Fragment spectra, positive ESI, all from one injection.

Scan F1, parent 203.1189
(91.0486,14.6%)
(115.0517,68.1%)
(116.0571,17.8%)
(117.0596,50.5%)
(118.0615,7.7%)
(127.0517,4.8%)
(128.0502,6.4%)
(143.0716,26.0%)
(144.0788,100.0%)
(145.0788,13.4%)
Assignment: C12H15N2O+; most likely C12H14N2O as [M+H]+. No structure assigned. Much of the strong signal is not assigned to this ion. Retention 14.9 min.

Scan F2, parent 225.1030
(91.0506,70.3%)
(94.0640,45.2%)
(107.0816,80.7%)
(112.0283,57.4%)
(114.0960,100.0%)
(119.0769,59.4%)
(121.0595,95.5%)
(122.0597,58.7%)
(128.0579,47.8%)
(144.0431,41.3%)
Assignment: Ion formula probably C12H14N2NaO+. This ion alone may not settle the call. Much of the strong signal is not assigned to this ion. Retention 14.9 min.

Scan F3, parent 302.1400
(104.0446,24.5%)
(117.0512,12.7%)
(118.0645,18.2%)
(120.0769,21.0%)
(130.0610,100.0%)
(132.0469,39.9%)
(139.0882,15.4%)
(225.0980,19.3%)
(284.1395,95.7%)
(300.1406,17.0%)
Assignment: Ion formula probably C17H20NO4+. Retention 15.0 min.

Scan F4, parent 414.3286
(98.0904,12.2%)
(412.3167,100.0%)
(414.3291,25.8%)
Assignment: Ion formula probably C27H42NO2+. What was isolated is the M+2 isotope of that ion. Retention 16.4 min.

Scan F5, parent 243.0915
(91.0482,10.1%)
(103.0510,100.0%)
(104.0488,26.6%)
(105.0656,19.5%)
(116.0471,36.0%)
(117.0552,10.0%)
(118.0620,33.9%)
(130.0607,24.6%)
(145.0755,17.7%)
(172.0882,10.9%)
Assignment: Composition C12H11N4O2+; not identified further. Retention 16.9 min.

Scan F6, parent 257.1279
(91.0517,12.5%) = C2H7N2O2+
(103.0491,48.3%) = C3H7N2O2+
(121.0652,100.0%) = C8H9O+
(122.0758,16.9%)
(133.0740,9.8%)
(134.0796,10.4%)
(138.0879,9.1%)
(147.0911,8.3%) = C9H11N2+
(255.1683,19.8%)
(257.1303,9.1%) = C15H17N2O2+ precursor
Assignment: Ion formula probably C15H17N2O2+. Confidence 0.78. Retention 17.1 min.

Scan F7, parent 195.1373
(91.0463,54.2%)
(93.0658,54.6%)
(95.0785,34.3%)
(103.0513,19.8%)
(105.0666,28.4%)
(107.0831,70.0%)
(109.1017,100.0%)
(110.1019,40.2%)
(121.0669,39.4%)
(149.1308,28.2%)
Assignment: Ion formula probably C12H19O2+. Much of the strong signal is not assigned to this ion. Retention 18.0 min.

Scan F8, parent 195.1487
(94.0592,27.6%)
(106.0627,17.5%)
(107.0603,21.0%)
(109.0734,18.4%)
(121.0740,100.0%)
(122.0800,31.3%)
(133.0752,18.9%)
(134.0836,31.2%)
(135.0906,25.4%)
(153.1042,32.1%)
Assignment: Ion formula probably C11H19N2O+. Much of the strong signal is not assigned to this ion. Retention 19.4 min.

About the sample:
Organism or sample type: Streptomyces
Mass spectrometer: GCT
Sample metadata: material: bacterial culture isolated from marine sponge; setting: marine sponge-associated
Data set: Streptomyces from around Sabang island
